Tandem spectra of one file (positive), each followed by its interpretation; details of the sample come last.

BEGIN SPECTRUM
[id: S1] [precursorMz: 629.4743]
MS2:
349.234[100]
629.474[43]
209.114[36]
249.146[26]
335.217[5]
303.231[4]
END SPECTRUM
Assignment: Tentative formulas, best first: C37H66NaO6+ 0.16. RT = 9.7 min

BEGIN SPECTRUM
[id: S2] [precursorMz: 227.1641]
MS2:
90.977[100]
81.070[37] C6H9+
149.132[23] C11H17+ loss of C2H6O3
67.054[22] C5H7+
93.070[17] C7H9+
195.139[15] C12H19O2+ loss of CH4O
133.101[14] C10H13+ loss of C3H10O3
159.117[12] C12H15+ loss of CH8O3
135.116[9]
95.085[8] C7H11+
186.858[8]
73.999[6]
57.027[5]
END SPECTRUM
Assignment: Ion formula C13H23O3+; adduct and structure open. (p = 1.00). RT = 9.7 min

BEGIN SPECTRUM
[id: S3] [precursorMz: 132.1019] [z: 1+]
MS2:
73.029[100] C3H5O2+ loss of C3H9N
62.929[63]
132.102[56] C6H14NO2+ (precursor)
121.966[48]
60.081[24] C3H10N+ loss of C3H4O2
90.977[9]
102.142[6]
55.892[6]
91.054[6]
84.882[6]
END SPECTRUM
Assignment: Likely formula C6H14NO2 ([M]+, ion C6H14NO2+). Class: Organonitrogen compounds. (p = 0.79). RT = 10.1 min.
Chance of each structure: 2-formyloxyethyl(trimethyl)azanium, C[N+](C)(C)CCOC=O as [M]+ 26% | Beta-alanine betaine, C[N+](C)(C)CCC(=O)[O-] as [M+H]+ 11% | not listed 63%

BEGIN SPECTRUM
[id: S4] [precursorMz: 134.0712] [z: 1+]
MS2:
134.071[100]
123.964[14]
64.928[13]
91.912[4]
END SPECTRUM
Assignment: Tentative composition C7H8N3+. RT = 10.1 min

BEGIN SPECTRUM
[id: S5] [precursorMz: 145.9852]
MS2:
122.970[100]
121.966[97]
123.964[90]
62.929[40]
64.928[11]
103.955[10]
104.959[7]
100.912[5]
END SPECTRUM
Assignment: Reads as inorganic or metal-containing ion. (p = 0.80). RT = 10.3 min

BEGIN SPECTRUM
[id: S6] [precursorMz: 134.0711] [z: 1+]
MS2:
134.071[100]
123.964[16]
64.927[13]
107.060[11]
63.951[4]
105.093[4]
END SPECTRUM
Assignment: Ion formula C7H8N3+; adduct and structure open. This scan alone may not settle the call. RT = 10.5 min

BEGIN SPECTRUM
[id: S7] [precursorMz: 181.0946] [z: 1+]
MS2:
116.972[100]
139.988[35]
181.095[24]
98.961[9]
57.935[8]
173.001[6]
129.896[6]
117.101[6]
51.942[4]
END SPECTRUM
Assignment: Ion formula C7H14N2NaO2+; adduct and structure open. This scan alone may not settle the call. Some main peaks are unassigned, so the spectrum may be mixed. RT = 10.8 min

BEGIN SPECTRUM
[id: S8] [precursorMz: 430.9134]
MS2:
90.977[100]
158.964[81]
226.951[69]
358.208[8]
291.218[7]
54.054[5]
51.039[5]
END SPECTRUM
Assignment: Probably not a sample metabolite as such: salt cluster ion, C6H6O12Na7+. (p = 0.84). RT = 10.8 min

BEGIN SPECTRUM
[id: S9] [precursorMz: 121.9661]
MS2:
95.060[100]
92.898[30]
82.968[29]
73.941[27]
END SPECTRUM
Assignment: Reads as inorganic or metal-containing ion. (p = 0.65). RT = 10.8 min

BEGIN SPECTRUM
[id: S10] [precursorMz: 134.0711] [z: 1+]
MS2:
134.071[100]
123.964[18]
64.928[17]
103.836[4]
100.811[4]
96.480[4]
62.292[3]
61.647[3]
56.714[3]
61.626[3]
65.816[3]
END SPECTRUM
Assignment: Ion formula C7H8N3+; adduct and structure open. RT = 10.9 min

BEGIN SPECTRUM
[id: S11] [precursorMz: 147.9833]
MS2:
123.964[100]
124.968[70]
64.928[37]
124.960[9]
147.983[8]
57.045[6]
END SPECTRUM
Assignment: Reads as inorganic or metal-containing ion. (p = 0.80). RT = 10.9 min

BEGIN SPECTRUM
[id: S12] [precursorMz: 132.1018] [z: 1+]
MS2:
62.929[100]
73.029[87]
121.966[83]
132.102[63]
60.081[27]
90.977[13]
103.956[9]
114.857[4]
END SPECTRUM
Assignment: Likely formula C6H14NO2 ([M]+, ion C6H14NO2+). Some main peaks are unassigned, so the spectrum may be mixed. RT = 11.0 min

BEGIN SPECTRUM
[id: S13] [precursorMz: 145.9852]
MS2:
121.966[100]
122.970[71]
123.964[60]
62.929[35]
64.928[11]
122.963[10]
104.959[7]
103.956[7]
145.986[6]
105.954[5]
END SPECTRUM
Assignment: Reads as inorganic or metal-containing ion. (p = 0.80). RT = 11.1 min

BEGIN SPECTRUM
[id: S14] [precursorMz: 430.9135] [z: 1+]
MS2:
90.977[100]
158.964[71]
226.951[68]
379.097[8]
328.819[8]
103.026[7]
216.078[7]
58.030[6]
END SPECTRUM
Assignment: Probably not a sample metabolite as such: salt cluster ion, C6H6O12Na7+. (p = 0.84). RT = 11.2 min

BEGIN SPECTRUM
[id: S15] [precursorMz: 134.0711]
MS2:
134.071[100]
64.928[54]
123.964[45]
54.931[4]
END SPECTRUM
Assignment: Ion formula C7H8N3+; adduct and structure open. This scan alone may not settle the call. RT = 11.3 min

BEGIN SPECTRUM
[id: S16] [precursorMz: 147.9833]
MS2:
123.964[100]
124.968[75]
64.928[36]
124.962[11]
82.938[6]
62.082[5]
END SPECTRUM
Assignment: Reads as inorganic or metal-containing ion. (p = 0.80). RT = 11.3 min

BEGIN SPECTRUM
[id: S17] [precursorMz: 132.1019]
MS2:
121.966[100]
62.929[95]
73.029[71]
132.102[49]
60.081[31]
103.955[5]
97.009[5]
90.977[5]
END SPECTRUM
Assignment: Likely formula C6H14NO2 ([M]+, ion C6H14NO2+). Some main peaks are unassigned, so the spectrum may be mixed. RT = 11.4 min

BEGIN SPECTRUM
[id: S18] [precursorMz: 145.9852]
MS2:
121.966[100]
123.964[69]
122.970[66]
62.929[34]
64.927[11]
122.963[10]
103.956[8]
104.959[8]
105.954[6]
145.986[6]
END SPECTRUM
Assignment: Reads as inorganic or metal-containing ion. (p = 0.80). RT = 11.5 min

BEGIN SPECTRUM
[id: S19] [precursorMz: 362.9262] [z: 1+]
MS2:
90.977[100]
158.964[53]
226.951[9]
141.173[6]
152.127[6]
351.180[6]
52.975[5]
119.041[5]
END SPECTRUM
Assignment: Probably not a sample metabolite as such: salt cluster ion, C5H5O10Na6+. (p = 0.94). RT = 11.5 min

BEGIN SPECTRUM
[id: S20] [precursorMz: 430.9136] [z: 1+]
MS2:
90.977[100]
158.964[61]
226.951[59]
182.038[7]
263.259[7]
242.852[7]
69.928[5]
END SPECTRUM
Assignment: Probably not a sample metabolite as such: salt cluster ion, C6H6O12Na7+. (p = 0.84). RT = 11.6 min

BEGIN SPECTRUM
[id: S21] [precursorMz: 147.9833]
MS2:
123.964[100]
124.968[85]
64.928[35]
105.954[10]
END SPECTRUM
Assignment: Reads as inorganic or metal-containing ion. (p = 0.80). RT = 11.6 min

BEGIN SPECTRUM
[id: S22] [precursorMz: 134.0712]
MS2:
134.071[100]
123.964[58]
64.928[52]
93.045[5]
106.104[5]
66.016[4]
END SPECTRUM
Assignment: Ion formula C7H8N3+; adduct and structure open. This scan alone may not settle the call. Some main peaks are unassigned, so the spectrum may be mixed. RT = 11.6 min

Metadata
Source given for the study: environmental samples
MS platform: Q Exactive
Method: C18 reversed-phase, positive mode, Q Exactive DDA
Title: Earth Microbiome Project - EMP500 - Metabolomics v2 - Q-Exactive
